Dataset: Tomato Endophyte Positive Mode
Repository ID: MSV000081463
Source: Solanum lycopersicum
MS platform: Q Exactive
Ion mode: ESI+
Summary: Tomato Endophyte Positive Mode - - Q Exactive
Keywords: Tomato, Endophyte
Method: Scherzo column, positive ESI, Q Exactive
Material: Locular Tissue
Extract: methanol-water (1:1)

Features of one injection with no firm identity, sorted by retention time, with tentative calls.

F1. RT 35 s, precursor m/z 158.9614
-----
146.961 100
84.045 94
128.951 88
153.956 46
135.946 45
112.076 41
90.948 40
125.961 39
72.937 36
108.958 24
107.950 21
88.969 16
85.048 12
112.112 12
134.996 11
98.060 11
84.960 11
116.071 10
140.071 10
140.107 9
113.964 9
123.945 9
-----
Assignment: Likely inorganic or metal-containing ion. (p = 0.80)

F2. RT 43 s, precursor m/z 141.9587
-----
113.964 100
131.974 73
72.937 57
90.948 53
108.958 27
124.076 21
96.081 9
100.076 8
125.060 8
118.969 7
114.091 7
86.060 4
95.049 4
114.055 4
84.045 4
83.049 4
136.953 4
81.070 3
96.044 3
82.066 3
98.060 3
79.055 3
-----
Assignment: Likely inorganic or metal-containing ion. (p = 0.80)

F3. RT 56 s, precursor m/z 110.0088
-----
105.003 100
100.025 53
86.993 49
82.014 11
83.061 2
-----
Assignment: Reads as magnesium adduct ion (MgC3H4NO2+). (p = 0.97)

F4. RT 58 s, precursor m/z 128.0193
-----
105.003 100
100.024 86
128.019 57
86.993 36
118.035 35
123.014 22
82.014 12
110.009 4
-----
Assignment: Reads as magnesium adduct ion (MgC3H6NO3+). (p = 0.73)

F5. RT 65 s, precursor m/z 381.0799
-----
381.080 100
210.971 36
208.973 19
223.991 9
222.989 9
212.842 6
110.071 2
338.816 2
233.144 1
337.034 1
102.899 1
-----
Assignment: Small ions: 110.071 C5H8N3+. Ranked ion formulas (unconfirmed): C14H17N6O3S2+, score 0.18.

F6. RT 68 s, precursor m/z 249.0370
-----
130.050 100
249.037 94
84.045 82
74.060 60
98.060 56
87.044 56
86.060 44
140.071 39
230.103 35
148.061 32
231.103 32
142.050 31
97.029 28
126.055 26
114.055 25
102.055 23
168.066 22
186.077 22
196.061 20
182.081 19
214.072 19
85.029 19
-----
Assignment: Small ions: 142.050 C6H8NO3+, 130.050 C5H8NO3+, 114.055 C5H8NO2+, 102.055 C4H8NO2+, 98.060 C5H8NO+, 97.029 C5H5O2+, 87.044 C4H7O2+, 86.060 C4H8NO+, 85.029 C4H5O2+, 84.045 C4H6NO+, 74.060 C3H8NO+. Possible markers: 84.045 (glutamate or glutamine fragment). Ranked ion formulas (unconfirmed): C8H13N2O3S2+, score 0.09.

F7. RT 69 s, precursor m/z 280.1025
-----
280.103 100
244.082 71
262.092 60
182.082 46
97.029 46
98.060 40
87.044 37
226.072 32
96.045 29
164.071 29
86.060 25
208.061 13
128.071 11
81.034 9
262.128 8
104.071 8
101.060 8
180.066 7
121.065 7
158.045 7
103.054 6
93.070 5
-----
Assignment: Likely formula C10H17NO8 ([M+H]+, ion C10H18NO8+). (p = 0.80).
Ranked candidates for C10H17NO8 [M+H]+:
- O=C(O)CCCNC(=O)C1OC(O)C(O)C(O)C1O (in silico) 12%
- none of these 88%
Assigned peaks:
- 280.103 = precursor
- 262.092 = C10H16NO7+ loss of H2O
- 244.082 = C10H14NO6+ loss of 2 H2O
- 226.072 = C10H12NO5+ loss of 3 H2O
- 208.061 = C10H10NO4+ loss of H8O4
- 182.082 = C9H12NO3+ loss of CH6O5
- 180.066 = C9H10NO3+
- 164.071 = C9H10NO2+
- 158.045 = C6H8NO4+
- 128.071 = C6H10NO2+
- 121.065 = C8H9O+
- 104.071 = C4H10NO2+
- 103.054 = C8H7+
- 101.060 = C5H9O2+
- 98.060 = C5H8NO+
- 97.029 = C5H5O2+
- 96.045 = C5H6NO+
- 93.070 = C7H9+
- 87.044 = C4H7O2+
- 86.060 = C4H8NO+
- 81.034 = C5H5O+

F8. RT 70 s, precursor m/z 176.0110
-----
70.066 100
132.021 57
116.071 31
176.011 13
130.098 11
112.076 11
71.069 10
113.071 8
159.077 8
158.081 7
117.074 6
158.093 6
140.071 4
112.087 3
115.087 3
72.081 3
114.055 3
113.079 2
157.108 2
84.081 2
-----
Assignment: Mass differences fit CO2 to 132.021.

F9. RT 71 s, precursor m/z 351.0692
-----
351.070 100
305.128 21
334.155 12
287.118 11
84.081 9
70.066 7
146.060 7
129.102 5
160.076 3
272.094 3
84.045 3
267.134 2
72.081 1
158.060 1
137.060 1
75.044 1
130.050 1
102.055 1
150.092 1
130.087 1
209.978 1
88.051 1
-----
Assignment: Small ions: 129.102 C6H13N2O+, 84.081 C5H10N+, 84.045 C4H6NO+, 72.081 C4H10N+, 70.066 C4H8N+. Possible markers: 84.081 (lysine or pipecolate immonium), 70.066 (proline immonium).

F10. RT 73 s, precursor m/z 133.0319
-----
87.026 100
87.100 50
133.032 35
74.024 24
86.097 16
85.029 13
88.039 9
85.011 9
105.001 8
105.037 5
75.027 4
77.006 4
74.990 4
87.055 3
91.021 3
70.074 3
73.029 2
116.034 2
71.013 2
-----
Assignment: Mass differences fit CH2O2 to 87.026, CH4S to 85.029. Small ions: 85.029 C4H5O2+.

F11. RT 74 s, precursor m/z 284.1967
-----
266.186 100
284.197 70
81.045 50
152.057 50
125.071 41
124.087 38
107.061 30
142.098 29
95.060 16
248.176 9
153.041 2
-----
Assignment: Likely formula C14H25N3O3 ([M+H]+, ion C14H26N3O3+). A better scan would help confirm this. (p = 0.81).
Assigned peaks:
- 284.197 = precursor
- 266.186 = C14H24N3O2+ loss of H2O
- 248.176 = C14H22N3O+ loss of 2 H2O
- 142.098 = C6H12N3O+
- 125.071 = C6H9N2O+
- 124.087 = C6H10N3+
- 107.061 = C6H7N2+
- 95.060 = C5H7N2+
- 81.045 = C4H5N2+

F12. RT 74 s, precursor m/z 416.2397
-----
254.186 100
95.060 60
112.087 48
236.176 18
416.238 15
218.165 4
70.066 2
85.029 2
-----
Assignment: Likely formula C19H33N3O7 ([M+H]+, ion C19H34N3O7+). (p = 0.80).
Assigned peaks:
- 416.238 = precursor
- 254.186 = C13H24N3O2+
- 236.176 = C13H22N3O+
- 112.087 = C5H10N3+
- 95.060 = C5H7N2+

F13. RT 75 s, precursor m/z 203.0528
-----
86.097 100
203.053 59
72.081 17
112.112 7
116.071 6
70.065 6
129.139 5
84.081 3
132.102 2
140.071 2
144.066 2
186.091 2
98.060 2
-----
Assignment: Unassigned.

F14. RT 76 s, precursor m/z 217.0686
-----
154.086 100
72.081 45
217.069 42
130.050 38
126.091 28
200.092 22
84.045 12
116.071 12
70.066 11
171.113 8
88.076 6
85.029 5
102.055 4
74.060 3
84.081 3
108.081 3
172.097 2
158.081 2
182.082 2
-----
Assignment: Small ions: 84.045 C4H6NO+, 70.066 C4H8N+.

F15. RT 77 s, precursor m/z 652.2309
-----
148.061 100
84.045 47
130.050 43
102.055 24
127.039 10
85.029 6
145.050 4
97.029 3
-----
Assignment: Small ions: 130.050 C5H8NO3+, 127.039 C6H7O3+, 102.055 C4H8NO2+, 85.029 C4H5O2+, 84.045 C4H6NO+. Possible markers: 84.045 (glutamate or glutamine fragment).

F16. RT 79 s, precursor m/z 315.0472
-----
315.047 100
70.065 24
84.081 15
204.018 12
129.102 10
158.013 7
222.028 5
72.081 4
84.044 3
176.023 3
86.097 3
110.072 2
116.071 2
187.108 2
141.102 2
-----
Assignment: Small ions: 116.071 C5H10NO2+, 110.072 C5H8N3+, 86.097 C5H12N+, 84.081 C5H10N+, 84.044 C4H6NO+, 72.081 C4H10N+, 70.065 C4H8N+. Possible markers: 84.081 (lysine or pipecolate immonium), 70.065 (proline immonium).

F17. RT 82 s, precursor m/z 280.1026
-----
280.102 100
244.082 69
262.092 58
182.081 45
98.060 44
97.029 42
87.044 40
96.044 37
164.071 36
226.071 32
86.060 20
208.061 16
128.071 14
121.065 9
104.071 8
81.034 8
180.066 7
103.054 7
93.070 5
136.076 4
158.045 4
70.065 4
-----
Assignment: Likely formula C10H17NO8 ([M+H]+, ion C10H18NO8+). (p = 0.80).
Ranked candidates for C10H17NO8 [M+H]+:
- O=C(O)CCCNC(=O)C1OC(O)C(O)C(O)C1O (in silico) 12%
- none of these 88%
Assigned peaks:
- 280.102 = precursor
- 262.092 = C10H16NO7+ loss of H2O
- 244.082 = C10H14NO6+ loss of 2 H2O
- 226.071 = C10H12NO5+ loss of 3 H2O
- 208.061 = C10H10NO4+ loss of H8O4
- 182.081 = C9H12NO3+ loss of CH6O5
- 180.066 = C9H10NO3+
- 164.071 = C9H10NO2+
- 158.045 = C6H8NO4+
- 136.076 = C8H10NO+
- 128.071 = C6H10NO2+
- 121.065 = C8H9O+
- 104.071 = C4H10NO2+
- 103.054 = C8H7+
- 98.060 = C5H8NO+
- 97.029 = C5H5O2+
- 96.044 = C5H6NO+
- 93.070 = C7H9+
- 87.044 = C4H7O2+
- 86.060 = C4H8NO+
- 81.034 = C5H5O+
- 70.065 = C4H8N+

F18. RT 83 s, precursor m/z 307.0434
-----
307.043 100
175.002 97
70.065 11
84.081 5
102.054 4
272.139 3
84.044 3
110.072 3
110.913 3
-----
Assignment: Mass differences fit C5H8O4 to 175.002. Small ions: 70.065 C4H8N+.

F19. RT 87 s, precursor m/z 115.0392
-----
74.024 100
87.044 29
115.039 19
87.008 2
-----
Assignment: Composition C5H7O3+; not identified further. A better scan would help confirm this. Some main peaks are unassigned, so the spectrum may be mixed.

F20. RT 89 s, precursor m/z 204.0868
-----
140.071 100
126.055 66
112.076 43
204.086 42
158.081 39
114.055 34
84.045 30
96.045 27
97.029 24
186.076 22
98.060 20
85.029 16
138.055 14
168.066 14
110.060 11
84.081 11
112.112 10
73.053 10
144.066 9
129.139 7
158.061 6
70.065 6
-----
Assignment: [M+H]+ of C8H13NO5; best candidate, uncertain: 2-(2-oxopropylamino)pentanedioic acid, CC(=O)CNC(CCC(=O)O)C(=O)O. Class: Carboxylic acids and derivatives. (p = 0.58).
Ranked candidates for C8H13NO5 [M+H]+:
- 2-(2-oxopropylamino)pentanedioic acid, CC(=O)CNC(CCC(=O)O)C(=O)O 58%
- none of these 42%
Assigned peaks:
- 204.086 = precursor
- 186.076 = C8H12NO4+ loss of H2O
- 168.066 = C8H10NO3+ loss of 2 H2O
- 158.081 = C7H12NO3+ loss of CH2O2
- 144.066 = C6H10NO3+ loss of C2H4O2
- 140.071 = C7H10NO2+ loss of CH2O2 + H2O
- 138.055 = C7H8NO2+ loss of CH6O3
- 126.055 = C6H8NO2+ loss of C2H6O3
- 114.055 = C5H8NO2+ loss of C3H6O3
- 112.076 = C6H10NO+ loss of C2H4O4
- 110.060 = C6H8NO+ loss of C2H6O4
- 98.060 = C5H8NO+
- 97.029 = C5H5O2+
- 96.045 = C5H6NO+
- 85.029 = C4H5O2+
- 84.081 = C5H10N+
- 84.045 = C4H6NO+
- 70.065 = C4H8N+

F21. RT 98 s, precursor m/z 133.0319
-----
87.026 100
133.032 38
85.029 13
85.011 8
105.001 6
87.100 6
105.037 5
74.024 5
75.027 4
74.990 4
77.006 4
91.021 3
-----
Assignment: Likely formula C5H8O2S ([M+H]+, ion C5H9O2S+). (p = 0.89).
Ranked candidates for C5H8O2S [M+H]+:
- 3-methylsulfanyloxolan-2-one, CSC1CCOC1=O 31%
- none of these 69%
Assigned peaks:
- 133.032 = precursor
- 105.037 = C4H9OS+ loss of CO
- 105.001 = C3H5O2S+ loss of C2H4
- 87.026 = C4H7S+ loss of CH2O2
- 85.029 = C4H5O2+ loss of CH4S
- 85.011 = C4H5S+ loss of CH4O2
- 75.027 = C3H7S+ loss of C2H2O2

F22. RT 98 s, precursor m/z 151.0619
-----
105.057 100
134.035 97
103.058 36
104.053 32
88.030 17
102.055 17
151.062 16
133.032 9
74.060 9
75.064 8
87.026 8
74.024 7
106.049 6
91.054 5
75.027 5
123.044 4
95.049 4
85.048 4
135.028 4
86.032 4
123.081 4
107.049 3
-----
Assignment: Composition C5H12NO2S+; not identified further. What was isolated is the M+1 isotope of that ion.
